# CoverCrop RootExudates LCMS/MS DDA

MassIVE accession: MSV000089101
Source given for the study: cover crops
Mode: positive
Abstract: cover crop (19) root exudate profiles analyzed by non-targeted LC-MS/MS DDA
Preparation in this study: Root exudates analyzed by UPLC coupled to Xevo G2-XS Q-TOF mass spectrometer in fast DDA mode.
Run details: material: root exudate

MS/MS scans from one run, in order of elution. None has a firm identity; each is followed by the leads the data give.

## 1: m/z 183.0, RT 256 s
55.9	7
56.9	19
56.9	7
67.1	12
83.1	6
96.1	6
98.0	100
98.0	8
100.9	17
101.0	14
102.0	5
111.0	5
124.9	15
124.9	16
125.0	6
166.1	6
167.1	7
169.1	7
Reads as inorganic or metal-containing ion. Estimated probability 0.80.

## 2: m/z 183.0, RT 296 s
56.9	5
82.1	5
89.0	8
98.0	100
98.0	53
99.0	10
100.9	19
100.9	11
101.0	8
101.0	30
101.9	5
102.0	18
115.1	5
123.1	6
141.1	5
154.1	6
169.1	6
Reads as inorganic or metal-containing ion. Estimated probability 0.80.

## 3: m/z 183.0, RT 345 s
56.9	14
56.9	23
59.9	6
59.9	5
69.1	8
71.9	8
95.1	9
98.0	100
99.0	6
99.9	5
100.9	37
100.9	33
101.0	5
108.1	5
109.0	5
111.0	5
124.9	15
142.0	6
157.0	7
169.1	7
Reads as inorganic or metal-containing ion. Estimated probability 0.80.

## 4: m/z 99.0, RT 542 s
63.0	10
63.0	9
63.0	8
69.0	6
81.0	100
Reads as inorganic or metal-containing ion. Estimated probability 0.80.

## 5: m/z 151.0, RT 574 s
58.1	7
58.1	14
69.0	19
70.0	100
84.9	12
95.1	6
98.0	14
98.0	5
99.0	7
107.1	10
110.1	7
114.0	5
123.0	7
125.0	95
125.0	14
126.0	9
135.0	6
Reads as inorganic or metal-containing ion. Estimated probability 0.80.

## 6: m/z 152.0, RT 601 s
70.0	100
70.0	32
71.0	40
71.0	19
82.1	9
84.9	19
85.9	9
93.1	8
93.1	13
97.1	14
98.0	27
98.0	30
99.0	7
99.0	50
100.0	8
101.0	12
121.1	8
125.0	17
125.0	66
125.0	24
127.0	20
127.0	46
Reads as inorganic or metal-containing ion. Estimated probability 0.80.

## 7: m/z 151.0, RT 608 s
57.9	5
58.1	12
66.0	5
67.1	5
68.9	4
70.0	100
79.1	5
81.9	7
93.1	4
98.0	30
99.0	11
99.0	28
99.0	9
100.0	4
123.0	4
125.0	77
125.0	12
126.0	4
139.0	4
Reads as inorganic or metal-containing ion. This scan alone may not settle the call. Estimated probability 0.64.

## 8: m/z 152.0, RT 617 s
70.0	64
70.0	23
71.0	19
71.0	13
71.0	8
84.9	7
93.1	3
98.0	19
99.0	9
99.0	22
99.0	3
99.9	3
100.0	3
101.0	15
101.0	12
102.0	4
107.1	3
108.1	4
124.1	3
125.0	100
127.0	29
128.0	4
Reads as inorganic or metal-containing ion. Estimated probability 0.80.

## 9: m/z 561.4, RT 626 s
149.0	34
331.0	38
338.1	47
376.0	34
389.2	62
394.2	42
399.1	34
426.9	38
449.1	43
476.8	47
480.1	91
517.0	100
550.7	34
Tentative composition C31H54NaO7+. Another ion of the same compound would help confirm this.

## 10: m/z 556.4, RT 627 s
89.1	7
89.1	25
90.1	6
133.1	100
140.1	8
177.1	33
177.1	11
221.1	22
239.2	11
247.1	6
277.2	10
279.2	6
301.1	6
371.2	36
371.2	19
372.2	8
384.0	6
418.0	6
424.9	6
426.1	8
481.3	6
Tentative composition C31H58NO7+. This scan alone may not settle the call. Estimated probability 0.71.

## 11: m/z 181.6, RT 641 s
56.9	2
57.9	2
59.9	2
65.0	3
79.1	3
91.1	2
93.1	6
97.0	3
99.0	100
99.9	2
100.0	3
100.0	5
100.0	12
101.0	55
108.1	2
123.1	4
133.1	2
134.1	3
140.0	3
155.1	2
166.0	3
Reads as inorganic or metal-containing ion. This scan alone may not settle the call. Estimated probability 0.76.

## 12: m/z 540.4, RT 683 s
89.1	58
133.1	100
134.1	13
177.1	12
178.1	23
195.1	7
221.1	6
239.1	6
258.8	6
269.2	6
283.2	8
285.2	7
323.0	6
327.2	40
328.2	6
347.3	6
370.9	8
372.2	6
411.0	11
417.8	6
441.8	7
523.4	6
Tentative composition C31H58NO6+. The call may need more than this one scan. Estimated probability 0.65.

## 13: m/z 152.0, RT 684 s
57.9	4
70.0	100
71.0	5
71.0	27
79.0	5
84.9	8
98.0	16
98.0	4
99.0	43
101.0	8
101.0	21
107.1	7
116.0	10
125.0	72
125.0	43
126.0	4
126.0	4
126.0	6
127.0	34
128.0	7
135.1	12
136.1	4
Reads as inorganic or metal-containing ion. Estimated probability 0.80.

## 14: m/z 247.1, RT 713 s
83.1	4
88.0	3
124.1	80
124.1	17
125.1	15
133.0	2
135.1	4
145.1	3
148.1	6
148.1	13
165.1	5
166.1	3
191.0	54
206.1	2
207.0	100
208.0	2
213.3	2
Reads as siloxane background ion. Estimated probability 0.95.

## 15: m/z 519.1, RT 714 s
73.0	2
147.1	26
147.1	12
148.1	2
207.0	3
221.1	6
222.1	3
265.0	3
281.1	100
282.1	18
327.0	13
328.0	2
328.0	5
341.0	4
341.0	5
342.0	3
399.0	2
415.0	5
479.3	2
Reads as siloxane background ion. Estimated probability 0.95.

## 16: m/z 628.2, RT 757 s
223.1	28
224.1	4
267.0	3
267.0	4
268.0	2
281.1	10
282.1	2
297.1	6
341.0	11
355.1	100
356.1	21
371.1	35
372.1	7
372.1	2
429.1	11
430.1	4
Reads as siloxane background ion. Estimated probability 0.95.

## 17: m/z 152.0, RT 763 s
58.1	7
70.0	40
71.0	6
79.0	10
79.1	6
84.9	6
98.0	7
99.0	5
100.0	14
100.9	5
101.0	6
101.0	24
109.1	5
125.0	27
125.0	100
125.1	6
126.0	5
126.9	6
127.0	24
Reads as inorganic or metal-containing ion. Estimated probability 0.80.

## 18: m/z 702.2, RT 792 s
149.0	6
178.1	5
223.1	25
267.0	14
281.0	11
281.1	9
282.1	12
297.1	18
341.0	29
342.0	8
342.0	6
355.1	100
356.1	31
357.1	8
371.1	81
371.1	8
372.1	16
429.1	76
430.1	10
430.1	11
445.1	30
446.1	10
Reads as siloxane background ion. Estimated probability 0.95.

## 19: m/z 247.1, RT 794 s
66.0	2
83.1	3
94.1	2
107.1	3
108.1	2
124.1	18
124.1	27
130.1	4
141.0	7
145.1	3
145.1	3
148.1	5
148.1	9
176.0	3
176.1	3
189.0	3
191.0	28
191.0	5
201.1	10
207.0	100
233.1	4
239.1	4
Reads as siloxane background ion. Estimated probability 0.95.

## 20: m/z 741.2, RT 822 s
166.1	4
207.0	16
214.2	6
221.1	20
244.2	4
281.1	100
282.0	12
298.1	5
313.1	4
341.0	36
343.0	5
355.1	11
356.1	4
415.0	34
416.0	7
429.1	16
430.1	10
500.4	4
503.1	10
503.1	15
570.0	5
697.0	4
Reads as siloxane background ion. This scan alone may not settle the call. Estimated probability 0.93.

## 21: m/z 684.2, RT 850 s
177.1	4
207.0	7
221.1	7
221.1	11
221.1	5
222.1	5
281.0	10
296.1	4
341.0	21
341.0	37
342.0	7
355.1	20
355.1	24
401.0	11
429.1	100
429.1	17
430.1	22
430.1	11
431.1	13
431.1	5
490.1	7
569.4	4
Reads as siloxane background ion. This scan alone may not settle the call. Estimated probability 0.93.

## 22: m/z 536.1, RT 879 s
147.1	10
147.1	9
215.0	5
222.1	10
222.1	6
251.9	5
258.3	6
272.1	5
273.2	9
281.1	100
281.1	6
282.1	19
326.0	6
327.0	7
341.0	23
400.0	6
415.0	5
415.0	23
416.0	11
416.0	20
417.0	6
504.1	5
Reads as siloxane background ion. This scan alone may not settle the call. Estimated probability 0.88.
